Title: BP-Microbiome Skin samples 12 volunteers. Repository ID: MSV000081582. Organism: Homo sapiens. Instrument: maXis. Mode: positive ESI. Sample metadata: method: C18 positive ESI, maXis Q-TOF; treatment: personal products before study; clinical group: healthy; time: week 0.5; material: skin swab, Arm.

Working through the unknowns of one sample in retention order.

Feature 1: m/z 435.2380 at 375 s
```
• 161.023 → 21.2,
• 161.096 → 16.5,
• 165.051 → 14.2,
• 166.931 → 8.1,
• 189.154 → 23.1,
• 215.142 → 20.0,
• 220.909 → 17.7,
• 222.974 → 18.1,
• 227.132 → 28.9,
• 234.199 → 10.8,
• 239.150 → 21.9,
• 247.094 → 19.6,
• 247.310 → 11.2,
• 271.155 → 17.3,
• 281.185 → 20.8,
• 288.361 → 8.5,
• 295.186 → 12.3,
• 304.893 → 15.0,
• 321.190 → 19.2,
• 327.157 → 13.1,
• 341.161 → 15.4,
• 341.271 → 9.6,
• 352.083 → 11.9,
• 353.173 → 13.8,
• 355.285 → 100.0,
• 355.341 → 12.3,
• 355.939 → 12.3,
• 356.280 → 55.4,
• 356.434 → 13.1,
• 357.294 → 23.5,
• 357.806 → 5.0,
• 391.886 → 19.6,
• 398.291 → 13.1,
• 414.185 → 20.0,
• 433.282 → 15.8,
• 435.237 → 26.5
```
Tentative composition C19H40NaO7S+. This scan alone may not settle the call.

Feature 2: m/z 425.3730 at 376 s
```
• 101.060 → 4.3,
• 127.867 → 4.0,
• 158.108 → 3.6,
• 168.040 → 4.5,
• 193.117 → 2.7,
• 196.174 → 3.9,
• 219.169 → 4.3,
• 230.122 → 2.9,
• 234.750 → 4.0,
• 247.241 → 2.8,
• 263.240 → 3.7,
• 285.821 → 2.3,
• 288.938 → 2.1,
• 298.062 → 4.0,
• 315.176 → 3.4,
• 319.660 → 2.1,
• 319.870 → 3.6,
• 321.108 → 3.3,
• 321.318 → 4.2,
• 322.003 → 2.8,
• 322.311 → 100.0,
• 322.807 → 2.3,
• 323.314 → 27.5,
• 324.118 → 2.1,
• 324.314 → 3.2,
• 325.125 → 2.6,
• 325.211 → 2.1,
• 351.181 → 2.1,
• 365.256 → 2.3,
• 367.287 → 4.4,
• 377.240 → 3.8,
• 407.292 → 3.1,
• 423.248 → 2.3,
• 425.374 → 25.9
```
Ion C25H49N2O3+, likely [M+H]+ of C25H48N2O3; structure open. This scan alone may not settle the call. Estimated probability 0.77.
Chance of each structure: 21% CCCCCCCCC=CCCCCCCCC(=O)NCCC[N+](C)(C)CC(=O)[O-] as [M+H]+; 8% CCCCCCCCC=CCCCCCCCC(=O)NCCC[N+](C)(C)CC(=O)O as [M]+; 71% something else
Peak assignments: 101.060 C5H9O2+; 219.169 C10H23N2O3+; 322.311 C21H40NO+; 425.374 C25H49N2O3+ (precursor)

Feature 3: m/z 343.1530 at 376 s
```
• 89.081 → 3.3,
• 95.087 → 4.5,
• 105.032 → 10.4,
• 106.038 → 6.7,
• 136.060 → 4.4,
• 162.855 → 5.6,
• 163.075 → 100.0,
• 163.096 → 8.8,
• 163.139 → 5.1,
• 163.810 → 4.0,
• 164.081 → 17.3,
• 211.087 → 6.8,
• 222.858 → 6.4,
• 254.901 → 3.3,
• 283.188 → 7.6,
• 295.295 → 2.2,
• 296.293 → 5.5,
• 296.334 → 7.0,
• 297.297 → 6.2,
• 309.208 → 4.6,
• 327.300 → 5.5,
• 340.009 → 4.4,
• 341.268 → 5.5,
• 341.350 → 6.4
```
Likely Di(propylene glycol) dibenzoate, CC(COCC(C)OC(=O)c1ccccc1)OC(=O)c1ccccc1 or a close isomer (C20H22O5, [M+H]+). This scan alone may not settle the call. Estimated probability 0.70.
Chance of each structure for C20H22O5 [M+H]+: 47% Di(propylene glycol) dibenzoate, CC(COCC(C)OC(=O)c1ccccc1)OC(=O)c1ccccc1; 5% 2-(2-benzoyloxypropoxy)propyl benzoate, CC(COC(=O)c1ccccc1)OCC(C)OC(=O)c1ccccc1; 5% 3-(3-benzoyloxypropoxy)propyl benzoate, O=C(OCCCOCCCOC(=O)c1ccccc1)c1ccccc1; 43% something else
Peak assignments: 105.032 C7H5O+; 163.075 C10H11O2+; 163.096 C7H15O4+

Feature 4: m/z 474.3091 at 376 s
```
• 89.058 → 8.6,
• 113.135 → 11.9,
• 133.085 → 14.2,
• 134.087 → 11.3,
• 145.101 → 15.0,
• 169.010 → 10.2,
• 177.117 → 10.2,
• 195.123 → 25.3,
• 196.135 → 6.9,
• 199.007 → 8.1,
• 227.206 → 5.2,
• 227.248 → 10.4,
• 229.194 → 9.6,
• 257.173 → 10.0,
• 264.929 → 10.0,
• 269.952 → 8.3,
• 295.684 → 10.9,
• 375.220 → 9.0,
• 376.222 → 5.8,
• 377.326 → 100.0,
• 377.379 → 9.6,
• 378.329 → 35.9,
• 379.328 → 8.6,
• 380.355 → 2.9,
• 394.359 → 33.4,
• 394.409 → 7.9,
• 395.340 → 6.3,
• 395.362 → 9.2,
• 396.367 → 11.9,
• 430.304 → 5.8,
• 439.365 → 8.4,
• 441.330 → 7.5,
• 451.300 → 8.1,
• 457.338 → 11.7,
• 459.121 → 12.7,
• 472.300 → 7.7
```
Ion C21H48NO8S+, likely [M+NH4]+ of C21H44O8S; structure open. This scan alone may not settle the call. Estimated probability 0.75.
Chance of each structure for C21H44O8S [M+NH4]+: 37% CCCCCCCCCCCCCOCCOCCOCCOCCOS(=O)(=O)O; 63% something else
Peak assignments: 89.058 C4H9O2+; 133.085 C6H13O3+; 145.101 C11H13+; 195.123 C8H19O5+; 229.194 C17H25+; 257.173 C14H25O4+; 375.220 C19H35O5S+ (C2H13NO3 lost); 377.326 C21H45O5+ (H3NO3S lost)

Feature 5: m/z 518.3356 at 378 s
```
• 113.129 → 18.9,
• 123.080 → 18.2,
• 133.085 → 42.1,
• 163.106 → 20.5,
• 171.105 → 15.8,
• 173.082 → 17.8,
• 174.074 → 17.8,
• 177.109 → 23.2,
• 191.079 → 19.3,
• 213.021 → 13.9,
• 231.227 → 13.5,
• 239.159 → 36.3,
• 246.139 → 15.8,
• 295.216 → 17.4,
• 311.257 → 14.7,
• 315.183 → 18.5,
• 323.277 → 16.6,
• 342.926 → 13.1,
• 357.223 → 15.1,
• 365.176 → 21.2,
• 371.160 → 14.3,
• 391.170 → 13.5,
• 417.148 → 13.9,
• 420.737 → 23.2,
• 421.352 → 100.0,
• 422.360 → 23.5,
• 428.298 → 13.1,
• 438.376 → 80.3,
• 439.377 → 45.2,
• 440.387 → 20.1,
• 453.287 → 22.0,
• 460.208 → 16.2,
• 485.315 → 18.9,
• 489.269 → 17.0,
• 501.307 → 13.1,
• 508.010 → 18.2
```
Precursor loses NH3 to 501.307, SO3 to 438.376. No formula scored well. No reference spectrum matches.

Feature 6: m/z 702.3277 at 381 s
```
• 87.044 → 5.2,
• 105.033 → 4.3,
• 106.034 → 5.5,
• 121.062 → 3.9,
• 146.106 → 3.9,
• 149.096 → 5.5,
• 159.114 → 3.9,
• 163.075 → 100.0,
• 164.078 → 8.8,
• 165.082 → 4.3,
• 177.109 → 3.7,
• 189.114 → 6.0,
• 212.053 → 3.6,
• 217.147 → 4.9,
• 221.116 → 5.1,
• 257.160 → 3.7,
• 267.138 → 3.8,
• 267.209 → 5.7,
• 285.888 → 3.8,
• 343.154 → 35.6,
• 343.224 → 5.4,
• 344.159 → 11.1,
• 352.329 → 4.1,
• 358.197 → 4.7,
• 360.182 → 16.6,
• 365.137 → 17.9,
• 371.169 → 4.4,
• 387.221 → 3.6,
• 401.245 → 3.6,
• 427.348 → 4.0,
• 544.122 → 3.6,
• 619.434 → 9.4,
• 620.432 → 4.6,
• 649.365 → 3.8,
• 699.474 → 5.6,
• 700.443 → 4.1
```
Tentatively Naphthoquinomycin A, COC1=C2NC(=O)C=CC=CC=CC(C)C(O)CC(=O)C(C)=CCC(O)C=CC(C)C(O)C(C)C=C(C)C(=O)c3c(O)c(C)cc(c3C1=O)C2=O (C40H47NO10, [M+H]+). Estimated probability 0.51.
Chance of each structure for C40H47NO10 [M+H]+: 51% Naphthoquinomycin A, COC1=C2NC(=O)C=CC=CC=CC(C)C(O)CC(=O)C(C)=CCC(O)C=CC(C)C(O)C(C)C=C(C)C(=O)c3c(O)c(C)cc(c3C1=O)C2=O; 49% something else
Peak assignments: 87.044 C4H7O2+; 105.033 C7H5O+; 149.096 C10H13O+; 163.075 C10H11O2+; 189.114 C9H17O4+; 221.116 C13H17O3+; 267.209 C20H27+; 343.154 C20H23O5+; 343.224 C22H31O3+; 360.182 C20H26NO5+; 365.137 C22H21O5+; 371.169 C18H27O8+

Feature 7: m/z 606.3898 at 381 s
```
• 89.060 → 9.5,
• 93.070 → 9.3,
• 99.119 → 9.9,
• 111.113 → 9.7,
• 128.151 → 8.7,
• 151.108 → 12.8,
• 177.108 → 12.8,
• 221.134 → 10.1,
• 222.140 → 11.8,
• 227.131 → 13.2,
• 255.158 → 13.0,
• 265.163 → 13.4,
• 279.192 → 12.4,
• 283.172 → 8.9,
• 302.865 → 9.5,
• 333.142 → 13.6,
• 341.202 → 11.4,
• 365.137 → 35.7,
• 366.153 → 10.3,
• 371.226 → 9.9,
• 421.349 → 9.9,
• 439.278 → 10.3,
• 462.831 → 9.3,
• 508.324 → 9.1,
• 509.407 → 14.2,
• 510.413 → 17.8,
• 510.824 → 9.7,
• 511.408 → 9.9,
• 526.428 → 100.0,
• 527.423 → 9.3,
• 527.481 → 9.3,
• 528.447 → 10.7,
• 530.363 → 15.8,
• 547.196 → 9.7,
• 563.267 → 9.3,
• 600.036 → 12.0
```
Tentative composition C27H60NO11S+. This scan alone may not settle the call.

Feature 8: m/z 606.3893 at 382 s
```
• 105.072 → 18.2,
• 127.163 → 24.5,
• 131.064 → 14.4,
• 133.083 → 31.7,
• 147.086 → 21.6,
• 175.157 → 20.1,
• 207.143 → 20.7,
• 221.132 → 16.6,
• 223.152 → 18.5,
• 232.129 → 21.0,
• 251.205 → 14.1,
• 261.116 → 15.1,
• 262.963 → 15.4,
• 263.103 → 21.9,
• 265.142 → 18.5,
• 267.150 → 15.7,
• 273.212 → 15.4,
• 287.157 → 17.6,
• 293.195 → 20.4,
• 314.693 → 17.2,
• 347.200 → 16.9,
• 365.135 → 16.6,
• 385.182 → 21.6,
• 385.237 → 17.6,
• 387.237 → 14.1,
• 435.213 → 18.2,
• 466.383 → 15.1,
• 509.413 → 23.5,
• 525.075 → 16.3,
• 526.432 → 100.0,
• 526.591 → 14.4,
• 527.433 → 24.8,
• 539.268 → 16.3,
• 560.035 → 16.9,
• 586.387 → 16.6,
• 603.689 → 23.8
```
Tentative composition C27H60NO11S+. This scan alone may not settle the call.

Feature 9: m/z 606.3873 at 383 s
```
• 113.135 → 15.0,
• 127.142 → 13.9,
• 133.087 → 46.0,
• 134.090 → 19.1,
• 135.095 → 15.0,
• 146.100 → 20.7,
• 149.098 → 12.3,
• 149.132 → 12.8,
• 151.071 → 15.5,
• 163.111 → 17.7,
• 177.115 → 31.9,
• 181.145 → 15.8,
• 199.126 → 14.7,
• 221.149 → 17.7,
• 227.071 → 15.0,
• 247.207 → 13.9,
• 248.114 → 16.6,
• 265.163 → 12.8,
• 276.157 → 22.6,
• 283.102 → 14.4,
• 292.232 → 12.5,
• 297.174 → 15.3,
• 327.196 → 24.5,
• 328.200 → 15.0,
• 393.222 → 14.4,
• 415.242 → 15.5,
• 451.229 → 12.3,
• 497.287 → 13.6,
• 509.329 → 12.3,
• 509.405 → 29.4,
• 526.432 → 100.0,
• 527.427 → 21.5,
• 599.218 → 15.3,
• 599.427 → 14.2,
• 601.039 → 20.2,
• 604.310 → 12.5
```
Tentative composition C27H60NO11S+. This scan alone may not settle the call.

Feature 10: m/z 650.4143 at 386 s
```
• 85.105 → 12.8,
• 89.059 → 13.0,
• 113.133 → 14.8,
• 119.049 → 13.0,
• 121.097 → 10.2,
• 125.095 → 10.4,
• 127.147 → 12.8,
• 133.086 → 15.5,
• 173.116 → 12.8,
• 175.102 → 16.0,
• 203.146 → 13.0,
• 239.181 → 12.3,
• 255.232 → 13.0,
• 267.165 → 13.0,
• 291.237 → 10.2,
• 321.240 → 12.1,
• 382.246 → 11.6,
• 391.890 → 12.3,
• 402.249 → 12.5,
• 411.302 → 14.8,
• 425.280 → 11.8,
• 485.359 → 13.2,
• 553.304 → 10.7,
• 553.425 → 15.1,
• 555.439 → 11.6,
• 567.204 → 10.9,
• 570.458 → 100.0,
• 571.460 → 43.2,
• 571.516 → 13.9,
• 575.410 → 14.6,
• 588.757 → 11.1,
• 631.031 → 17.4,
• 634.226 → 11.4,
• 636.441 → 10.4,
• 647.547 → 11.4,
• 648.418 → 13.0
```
Precursor loses SO3 to 570.458. Small ions: 127.147 C9H19+, 113.133 C8H17+, 89.059 C4H9O2+. No formula scored well. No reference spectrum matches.

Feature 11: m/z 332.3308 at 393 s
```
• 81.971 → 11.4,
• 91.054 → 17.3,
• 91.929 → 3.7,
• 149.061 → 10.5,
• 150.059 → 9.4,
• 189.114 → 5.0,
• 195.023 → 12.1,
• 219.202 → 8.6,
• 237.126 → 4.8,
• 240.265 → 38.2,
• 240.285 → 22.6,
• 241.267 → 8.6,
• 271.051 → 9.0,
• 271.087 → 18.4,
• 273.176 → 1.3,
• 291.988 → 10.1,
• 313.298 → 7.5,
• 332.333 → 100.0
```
The ion is C23H42N+.

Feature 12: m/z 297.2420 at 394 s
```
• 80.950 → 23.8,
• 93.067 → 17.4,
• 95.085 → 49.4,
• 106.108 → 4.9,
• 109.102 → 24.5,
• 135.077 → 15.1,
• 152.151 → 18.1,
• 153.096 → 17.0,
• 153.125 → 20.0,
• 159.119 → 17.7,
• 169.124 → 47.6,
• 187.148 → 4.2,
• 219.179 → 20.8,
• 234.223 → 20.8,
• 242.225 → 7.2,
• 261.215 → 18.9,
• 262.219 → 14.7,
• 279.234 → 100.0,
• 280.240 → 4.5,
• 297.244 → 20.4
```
Tentative composition C18H33O3+.

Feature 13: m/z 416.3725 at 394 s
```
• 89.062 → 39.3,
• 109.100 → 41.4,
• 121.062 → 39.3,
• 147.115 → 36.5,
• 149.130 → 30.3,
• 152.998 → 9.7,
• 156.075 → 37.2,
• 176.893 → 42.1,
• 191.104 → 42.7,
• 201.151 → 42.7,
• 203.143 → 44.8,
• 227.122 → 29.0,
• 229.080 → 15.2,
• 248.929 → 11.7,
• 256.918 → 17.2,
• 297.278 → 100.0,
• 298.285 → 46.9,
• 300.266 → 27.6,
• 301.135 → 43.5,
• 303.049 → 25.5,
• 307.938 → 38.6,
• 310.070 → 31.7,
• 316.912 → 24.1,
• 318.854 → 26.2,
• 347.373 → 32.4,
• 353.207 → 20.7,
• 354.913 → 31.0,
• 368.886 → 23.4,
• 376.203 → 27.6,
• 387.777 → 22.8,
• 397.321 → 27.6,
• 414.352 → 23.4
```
Formula candidates: C24H50NO4+ (29% of fragment height). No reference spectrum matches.

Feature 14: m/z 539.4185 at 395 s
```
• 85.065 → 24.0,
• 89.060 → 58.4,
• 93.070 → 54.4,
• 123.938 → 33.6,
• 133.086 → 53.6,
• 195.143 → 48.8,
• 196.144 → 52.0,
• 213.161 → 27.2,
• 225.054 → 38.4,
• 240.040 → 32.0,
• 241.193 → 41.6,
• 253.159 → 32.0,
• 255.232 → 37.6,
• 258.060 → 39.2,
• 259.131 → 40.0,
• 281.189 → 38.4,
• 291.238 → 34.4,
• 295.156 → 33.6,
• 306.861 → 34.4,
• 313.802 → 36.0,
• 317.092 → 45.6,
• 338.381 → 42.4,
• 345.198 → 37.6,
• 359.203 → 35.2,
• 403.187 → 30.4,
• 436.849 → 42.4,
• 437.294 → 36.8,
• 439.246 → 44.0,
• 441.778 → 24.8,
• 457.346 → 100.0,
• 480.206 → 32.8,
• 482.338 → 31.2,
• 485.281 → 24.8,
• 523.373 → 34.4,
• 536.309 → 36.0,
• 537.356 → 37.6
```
Tentative composition C28H59O9+. This scan alone may not settle the call. Some main peaks are unassigned, so the spectrum may be mixed.

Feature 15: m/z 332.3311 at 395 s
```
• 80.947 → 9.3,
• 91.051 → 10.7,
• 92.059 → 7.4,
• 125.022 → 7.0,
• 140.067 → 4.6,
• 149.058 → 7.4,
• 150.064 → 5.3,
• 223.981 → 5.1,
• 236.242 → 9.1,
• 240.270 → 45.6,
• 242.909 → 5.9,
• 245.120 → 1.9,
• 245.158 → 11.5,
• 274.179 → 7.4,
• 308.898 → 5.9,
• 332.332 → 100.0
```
Benzyl-dimethyl-tetradecylammonium, CCCCCCCCCCCCCC[N+](C)(C)Cc1ccccc1 or a close isomer (C23H42N, [M]+).
